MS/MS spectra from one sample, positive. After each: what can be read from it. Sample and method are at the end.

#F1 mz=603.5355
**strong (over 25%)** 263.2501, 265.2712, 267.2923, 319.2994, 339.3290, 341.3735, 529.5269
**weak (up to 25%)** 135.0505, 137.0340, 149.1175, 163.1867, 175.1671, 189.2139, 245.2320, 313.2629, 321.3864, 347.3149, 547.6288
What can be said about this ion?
Ion formula probably C39H71O4+. Much of the strong signal is not assigned to this ion. tR 17.6 min.

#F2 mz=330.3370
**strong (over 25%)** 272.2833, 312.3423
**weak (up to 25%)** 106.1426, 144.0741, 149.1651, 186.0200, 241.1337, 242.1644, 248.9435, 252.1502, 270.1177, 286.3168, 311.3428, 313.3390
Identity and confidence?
Ion formula probably C20H44NO2+. This scan alone may not settle the call. Much of the strong signal is not assigned to this ion. tR 17.6 min.

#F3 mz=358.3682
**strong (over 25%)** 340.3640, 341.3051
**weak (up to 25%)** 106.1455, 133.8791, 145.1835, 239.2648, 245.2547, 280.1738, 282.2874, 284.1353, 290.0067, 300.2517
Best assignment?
Ion formula probably C22H48NO2+. tR 17.6 min.

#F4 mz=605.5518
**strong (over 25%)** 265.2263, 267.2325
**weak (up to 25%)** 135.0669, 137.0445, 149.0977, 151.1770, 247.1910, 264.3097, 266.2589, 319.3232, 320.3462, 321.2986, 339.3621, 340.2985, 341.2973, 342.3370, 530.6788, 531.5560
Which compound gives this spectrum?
Composition C39H73O4+; not identified further. This scan alone may not settle the call. Much of the strong signal is not assigned to this ion. tR 17.7 min.

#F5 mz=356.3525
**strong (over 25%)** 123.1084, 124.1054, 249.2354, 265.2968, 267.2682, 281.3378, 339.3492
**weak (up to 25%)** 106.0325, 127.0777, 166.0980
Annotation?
Likely formula C22H45NO2 ([M+H]+, ion C22H46NO2+). tR 17.8 min.

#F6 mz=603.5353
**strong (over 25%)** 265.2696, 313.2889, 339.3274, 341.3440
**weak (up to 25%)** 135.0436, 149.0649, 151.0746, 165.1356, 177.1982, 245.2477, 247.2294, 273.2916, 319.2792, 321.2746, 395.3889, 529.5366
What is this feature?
Ion formula probably C39H71O4+. tR 17.8 min.

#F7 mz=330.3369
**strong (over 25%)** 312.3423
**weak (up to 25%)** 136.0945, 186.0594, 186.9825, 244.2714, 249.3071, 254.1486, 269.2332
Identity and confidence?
Ion formula probably C20H44NO2+. Much of the strong signal is not assigned to this ion. tR 17.8 min.

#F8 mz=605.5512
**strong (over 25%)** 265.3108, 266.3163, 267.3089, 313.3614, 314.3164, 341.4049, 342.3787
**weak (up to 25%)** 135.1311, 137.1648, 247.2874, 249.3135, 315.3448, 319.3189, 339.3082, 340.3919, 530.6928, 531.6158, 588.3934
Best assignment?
Composition C39H73O4+; not identified further. This scan alone may not settle the call. Much of the strong signal is not assigned to this ion. tR 17.8 min.

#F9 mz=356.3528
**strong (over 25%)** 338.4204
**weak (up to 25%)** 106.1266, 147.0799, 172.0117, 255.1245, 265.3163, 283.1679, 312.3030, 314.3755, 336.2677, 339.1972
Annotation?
Composition C22H46NO2+; not identified further. Much of the strong signal is not assigned to this ion. tR 17.9 min.

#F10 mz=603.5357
**strong (over 25%)** 95.0856 [C7H11+], 109.1013 [C8H13+], 341.3055 [C21H41O3+], 603.5357 [C39H71O4+ (precursor)]
**weak (up to 25%)** 93.0700 [C7H9+], 97.0649 [C6H9O+], 97.1013 [C7H13+], 107.0857 [C8H11+], 111.1170 [C8H15+], 121.1013 [C9H13+], 123.1170 [C9H15+], 133.1014 [C10H13+], 135.1171 [C10H15+], 137.1329 [C10H17+], 149.1326 [C11H17+], 161.1327 [C12H17+], 265.2530 [C18H33O+], 267.2685 [C18H35O+]
Identity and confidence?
Likely formula C39H72O5 ([M+H-H2O]+, ion C39H71O4+). Likely class: Glycerolipids. Estimated probability 0.90. tR 17.9 min.

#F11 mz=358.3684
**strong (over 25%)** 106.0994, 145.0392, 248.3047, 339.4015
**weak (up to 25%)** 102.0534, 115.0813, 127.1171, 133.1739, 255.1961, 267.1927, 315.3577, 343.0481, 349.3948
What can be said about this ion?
Ion formula probably C22H48NO2+. Much of the strong signal is not assigned to this ion. tR 17.9 min.

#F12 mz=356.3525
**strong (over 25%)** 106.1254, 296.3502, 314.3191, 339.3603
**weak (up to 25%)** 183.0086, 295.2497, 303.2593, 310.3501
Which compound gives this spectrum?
Ion formula probably C22H46NO2+. Much of the strong signal is not assigned to this ion. tR 18.1 min.

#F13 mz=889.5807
**strong (over 25%)** 629.5671 [C45H73O+]
**weak (up to 25%)** 261.1535, 299.0175, 317.2135, 341.3756, 363.2833, 545.2664, 547.4169, 583.4675, 605.5005 [C34H69O8+], 647.7296, 704.6810, 745.5986 [C46H81O7+], 804.5998, 871.3866
Best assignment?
Tentatively the lipid PI 38:3 (C47H85O13P, [M+H]+). This scan alone may not settle the call. Estimated probability 0.69. tR 18.1 min.

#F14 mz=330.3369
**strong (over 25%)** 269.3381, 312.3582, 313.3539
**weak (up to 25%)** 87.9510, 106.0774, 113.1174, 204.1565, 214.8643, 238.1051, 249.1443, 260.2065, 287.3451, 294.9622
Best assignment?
Ion formula probably C20H44NO2+. Much of the strong signal is not assigned to this ion. tR 18.1 min.

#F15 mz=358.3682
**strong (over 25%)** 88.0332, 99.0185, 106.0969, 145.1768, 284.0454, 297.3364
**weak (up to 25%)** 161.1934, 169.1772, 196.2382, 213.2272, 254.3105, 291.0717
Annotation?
Ion formula probably C22H48NO2+. Much of the strong signal is not assigned to this ion. tR 18.1 min.

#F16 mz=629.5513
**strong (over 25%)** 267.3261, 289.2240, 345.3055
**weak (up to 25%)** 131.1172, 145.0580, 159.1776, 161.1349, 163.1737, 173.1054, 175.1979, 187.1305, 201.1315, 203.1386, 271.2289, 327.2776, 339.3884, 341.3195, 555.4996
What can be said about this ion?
Ion formula probably C41H73O4+. Much of the strong signal is not assigned to this ion. tR 18.1 min.

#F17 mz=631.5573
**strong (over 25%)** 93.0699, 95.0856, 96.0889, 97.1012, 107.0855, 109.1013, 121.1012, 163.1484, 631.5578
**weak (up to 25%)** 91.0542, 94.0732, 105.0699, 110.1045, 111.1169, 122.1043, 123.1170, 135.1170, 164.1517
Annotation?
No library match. Candidate ion formulas, none certain: C43H71N2O+ 0.13. Fragments with one fitting formula: 163.1484 C12H19+, 135.1170 C10H15+, 123.1170 C9H15+, 121.1012 C9H13+, 111.1169 C8H15+, 109.1013 C8H13+, 107.0855 C8H11+, 105.0699 C8H9+, 97.1012 C7H13+, 95.0856 C7H11+, 93.0699 C7H9+, 91.0542 C7H7+. tR 18.2 min.

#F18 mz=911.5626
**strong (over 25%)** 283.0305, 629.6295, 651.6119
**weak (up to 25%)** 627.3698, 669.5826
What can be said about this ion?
Ion formula probably C47H85NaO13P+. This scan alone may not settle the call. tR 18.2 min.

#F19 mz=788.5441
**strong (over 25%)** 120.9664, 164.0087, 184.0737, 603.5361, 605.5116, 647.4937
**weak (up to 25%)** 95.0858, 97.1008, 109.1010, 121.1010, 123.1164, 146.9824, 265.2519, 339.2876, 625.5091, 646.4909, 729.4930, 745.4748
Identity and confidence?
Likely formula C42H78NO10P ([M+H]+, ion C42H79NO10P+). tR 18.2 min.

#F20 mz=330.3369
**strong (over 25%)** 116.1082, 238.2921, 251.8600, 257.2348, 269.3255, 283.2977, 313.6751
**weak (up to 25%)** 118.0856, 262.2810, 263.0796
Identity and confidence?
Ion formula probably C20H44NO2+. Much of the strong signal is not assigned to this ion. tR 18.2 min.

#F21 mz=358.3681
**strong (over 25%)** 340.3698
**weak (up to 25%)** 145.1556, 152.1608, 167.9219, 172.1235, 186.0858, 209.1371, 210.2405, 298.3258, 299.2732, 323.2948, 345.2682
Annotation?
Ion formula probably C22H48NO2+. Much of the strong signal is not assigned to this ion. tR 18.2 min.

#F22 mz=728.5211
**strong (over 25%)** 146.9822 [C2H5NaO4P+], 523.4737 [C33H63O4+], 545.4556
**weak (up to 25%)** 211.2063, 239.2375, 413.2073, 441.2393, 669.4486 [C35H67NaO8P+ loss of C3H9N], 728.5211 [C38H76NNaO8P+ (precursor)]
What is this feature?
Likely formula C38H76NO8P ([M+Na]+, ion C38H76NNaO8P+). Likely class: Glycerophospholipids. Estimated probability 0.90. tR 18.3 min.

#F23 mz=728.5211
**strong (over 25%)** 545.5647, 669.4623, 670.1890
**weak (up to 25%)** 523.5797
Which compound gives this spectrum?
Composition C38H76NNaO8P+; not identified further. This scan alone may not settle the call. Much of the strong signal is not assigned to this ion. tR 18.3 min.

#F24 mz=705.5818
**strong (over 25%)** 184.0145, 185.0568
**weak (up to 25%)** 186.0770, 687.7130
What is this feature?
Ion formula probably C47H77O4+. This scan alone may not settle the call. tR 18.4 min.

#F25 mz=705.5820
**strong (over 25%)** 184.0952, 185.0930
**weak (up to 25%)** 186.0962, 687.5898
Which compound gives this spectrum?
Ion formula probably C47H77O4+. This scan alone may not settle the call. Much of the strong signal is not assigned to this ion. tR 18.5 min.

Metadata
Sample origin: Homo sapiens
Acquired on: LTQ Orbitrap Velos
Preparation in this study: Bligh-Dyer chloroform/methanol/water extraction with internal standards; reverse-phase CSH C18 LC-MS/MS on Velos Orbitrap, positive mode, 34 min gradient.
Time: 48 h
Material: cells
Strain: HEK293T
Title: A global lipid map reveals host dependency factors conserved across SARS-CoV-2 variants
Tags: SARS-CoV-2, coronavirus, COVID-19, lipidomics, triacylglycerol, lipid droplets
